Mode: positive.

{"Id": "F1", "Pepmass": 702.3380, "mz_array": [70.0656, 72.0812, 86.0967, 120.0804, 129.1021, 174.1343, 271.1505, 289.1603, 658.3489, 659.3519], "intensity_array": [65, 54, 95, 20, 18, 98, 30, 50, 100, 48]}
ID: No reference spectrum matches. No confident formula. Low-mass fragments fit 120.0804 C8H10N+, 86.0967 C5H12N+, 72.0812 C4H10N+, 70.0656 C4H8N+. Eluted at 542 s.

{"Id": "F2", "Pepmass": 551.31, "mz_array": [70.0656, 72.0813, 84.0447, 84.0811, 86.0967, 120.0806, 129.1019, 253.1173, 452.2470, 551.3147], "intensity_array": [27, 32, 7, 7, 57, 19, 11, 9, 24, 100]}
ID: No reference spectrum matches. No confident formula. Low-mass fragments fit 120.0806 C8H10N+, 86.0967 C5H12N+, 84.0811 C5H10N+, 84.0447 C4H6NO+, 72.0813 C4H10N+, 70.0656 C4H8N+. Eluted at 542 s.

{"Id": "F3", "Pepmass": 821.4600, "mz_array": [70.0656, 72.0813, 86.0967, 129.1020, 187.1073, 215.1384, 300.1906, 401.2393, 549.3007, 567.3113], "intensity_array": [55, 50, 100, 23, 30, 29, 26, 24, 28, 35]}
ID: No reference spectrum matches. No confident formula. Low-mass fragments fit 86.0967 C5H12N+, 72.0813 C4H10N+, 70.0656 C4H8N+. Eluted at 545 s.

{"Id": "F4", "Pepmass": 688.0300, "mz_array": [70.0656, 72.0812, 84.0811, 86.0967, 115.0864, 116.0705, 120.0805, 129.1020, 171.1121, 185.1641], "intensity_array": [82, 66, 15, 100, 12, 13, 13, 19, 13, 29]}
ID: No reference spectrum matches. No confident formula. Low-mass fragments fit 120.0805 C8H10N+, 116.0705 C5H10NO2+, 115.0864 C5H11N2O+, 86.0967 C5H12N+, 84.0811 C5H10N+, 72.0812 C4H10N+, 70.0656 C4H8N+. Eluted at 543 s.

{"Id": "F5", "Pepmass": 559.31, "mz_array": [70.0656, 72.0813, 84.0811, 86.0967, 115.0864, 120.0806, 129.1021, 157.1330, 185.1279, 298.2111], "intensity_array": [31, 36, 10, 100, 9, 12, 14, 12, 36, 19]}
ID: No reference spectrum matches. No confident formula. Low-mass fragments fit 120.0806 C8H10N+, 115.0864 C5H11N2O+, 86.0967 C5H12N+, 84.0811 C5H10N+, 72.0813 C4H10N+, 70.0656 C4H8N+. Eluted at 544 s.

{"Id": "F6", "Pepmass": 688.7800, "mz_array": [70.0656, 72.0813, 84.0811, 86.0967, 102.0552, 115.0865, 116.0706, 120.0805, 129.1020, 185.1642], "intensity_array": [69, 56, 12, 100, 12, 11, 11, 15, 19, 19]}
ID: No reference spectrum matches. No confident formula. Low-mass fragments fit 120.0805 C8H10N+, 116.0706 C5H10NO2+, 115.0865 C5H11N2O+, 102.0552 C4H8NO2+, 86.0967 C5H12N+, 84.0811 C5H10N+, 72.0813 C4H10N+, 70.0656 C4H8N+. Eluted at 545 s.

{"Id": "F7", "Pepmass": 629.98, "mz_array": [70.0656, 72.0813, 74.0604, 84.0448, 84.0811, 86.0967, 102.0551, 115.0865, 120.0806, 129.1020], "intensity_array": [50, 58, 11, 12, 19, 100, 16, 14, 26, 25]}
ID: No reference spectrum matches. No confident formula. Low-mass fragments fit 120.0806 C8H10N+, 115.0865 C5H11N2O+, 102.0551 C4H8NO2+, 86.0967 C5H12N+, 84.0811 C5H10N+, 84.0448 C4H6NO+, 74.0604 C3H8NO+, 72.0813 C4H10N+, 70.0656 C4H8N+. Eluted at 544 s.

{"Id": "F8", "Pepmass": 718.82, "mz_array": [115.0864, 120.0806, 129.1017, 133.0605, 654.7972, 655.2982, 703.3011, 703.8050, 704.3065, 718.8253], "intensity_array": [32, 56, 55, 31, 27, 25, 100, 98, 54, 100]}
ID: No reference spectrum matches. No confident formula. Low-mass fragments fit 120.0806 C8H10N+, 115.0864 C5H11N2O+. Eluted at 543 s.

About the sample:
Source: Nostoc punctiforme
Instrument: Q Exactive
Preparation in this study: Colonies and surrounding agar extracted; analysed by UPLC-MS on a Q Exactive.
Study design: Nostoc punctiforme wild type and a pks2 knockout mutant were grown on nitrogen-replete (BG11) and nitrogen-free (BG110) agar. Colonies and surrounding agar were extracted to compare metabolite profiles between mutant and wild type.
Run details: genotype: pks2 knockout; strain: ATCC 29133 (PCC 73102); extract: agar surrounding colonies
Data set: Nostoc punctiforme ATCC 29133
Repository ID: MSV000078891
